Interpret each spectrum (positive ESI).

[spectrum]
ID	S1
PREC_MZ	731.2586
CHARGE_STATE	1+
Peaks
111.044   34% <C6H7O2+>
127.039   9% <C6H7O3+>
129.055   19% <C6H9O3+>
143.071   5% <C7H11O3+>
145.050   4%
153.055   3%
171.066   100% <C8H11O4+>
172.069   5%
189.076   15% <C8H13O5+>
201.076   6% <C9H13O5+>
261.097   7% <C11H17O7+>
333.119   7% <C14H21O9+>
Interpretation: Ion formula probably C29H47O21+. Eluted at 246 s.

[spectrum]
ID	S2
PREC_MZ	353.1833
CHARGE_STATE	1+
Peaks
101.060   1% <C5H9O2+>
107.967   1%
111.081   1% <C7H11O+>
113.060   2% <C6H9O2+>
121.101   1% <C9H13+>
123.081   2% <C8H11O+>
123.117   1% <C9H15+>
125.060   1% <C7H9O2+>
137.097   1%
179.107   1% <C11H15O2+>
181.074   3% <C10H10N2Na+>
181.081   1%
182.058   1% <C10H9NNaO+>
209.080   1%
210.053   3% <C11H9NNaO2+>
215.083   1%
223.095   1%
227.080   16% <C11H12N2NaO2+>
228.083   1%
292.151   1%
311.148   1%
335.175   1% <C19H24N2NaO2+ (loss of H2O)>
353.184   100% <C19H26N2NaO3+ (precursor)>
Interpretation: Likely Trp-C8:0, CCCCCCCC(=O)NC(Cc1c[nH]c2ccccc12)C(=O)O or a close isomer (C19H26N2O3, [M+Na]+). Likely class: Carboxylic acids and derivatives. Eluted at 369 s.
Candidates for C19H26N2O3 [M+Na]+, with the chance of each: Trp-C8:0, CCCCCCCC(=O)NC(Cc1c[nH]c2ccccc12)C(=O)O: 0.40 | 3-(1H-indol-3-yl)-2-(2-propylpentanoylamino)propanoic acid, CCCC(CCC)C(=O)NC(Cc1c[nH]c2ccccc12)C(=O)O: 0.04 | none of these: 0.56

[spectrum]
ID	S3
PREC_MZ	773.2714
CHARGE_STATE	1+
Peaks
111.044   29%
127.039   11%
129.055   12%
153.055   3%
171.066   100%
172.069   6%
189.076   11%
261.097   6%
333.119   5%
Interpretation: Fragments with one fitting formula: 171.066 C8H11O4+, 129.055 C6H9O3+, 127.039 C6H7O3+, 111.044 C6H7O2+. No formula scored well. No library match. Eluted at 244 s.

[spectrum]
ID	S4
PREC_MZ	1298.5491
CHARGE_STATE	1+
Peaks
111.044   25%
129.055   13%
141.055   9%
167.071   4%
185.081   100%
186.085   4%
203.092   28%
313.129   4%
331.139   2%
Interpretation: Fragments with one fitting formula: 141.055 C7H9O3+, 129.055 C6H9O3+, 111.044 C6H7O2+. No formula scored well. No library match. Eluted at 265 s.

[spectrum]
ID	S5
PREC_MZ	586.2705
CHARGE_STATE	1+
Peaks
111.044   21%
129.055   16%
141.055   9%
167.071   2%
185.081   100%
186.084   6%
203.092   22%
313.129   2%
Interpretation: Fragments with one fitting formula: 141.055 C7H9O3+, 129.055 C6H9O3+, 111.044 C6H7O2+. No formula scored well. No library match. Eluted at 189 s.

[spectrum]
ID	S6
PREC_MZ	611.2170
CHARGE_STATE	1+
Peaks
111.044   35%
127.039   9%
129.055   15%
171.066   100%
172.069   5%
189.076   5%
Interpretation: Fragments with one fitting formula: 171.066 C8H11O4+, 129.055 C6H9O3+, 127.039 C6H7O3+, 111.044 C6H7O2+. No formula scored well. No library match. Eluted at 244 s.

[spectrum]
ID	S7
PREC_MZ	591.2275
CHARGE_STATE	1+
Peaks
110.071   1% <C5H8N3+>
120.081   1% <C8H10N+>
129.102   1% <C6H13N2O+>
229.156   1%
243.085   1%
445.169   14%
446.174   1%
591.227   100% <C25H36N4NaO11+ (precursor)>
Interpretation: Ion formula probably C25H36N4NaO11+. Another ion of the same compound would help confirm this. Eluted at 194 s.

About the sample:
Organism or sample type: Rhodococcus sp. OK269
Acquired on: Q Exactive
Medium: R2A
Extract: methanol-water (1:1)
Material: culture supernatant
Strain: Rhodococcus sp. OK269
Method: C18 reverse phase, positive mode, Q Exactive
Data set: Populus trees 153 microbial isolates
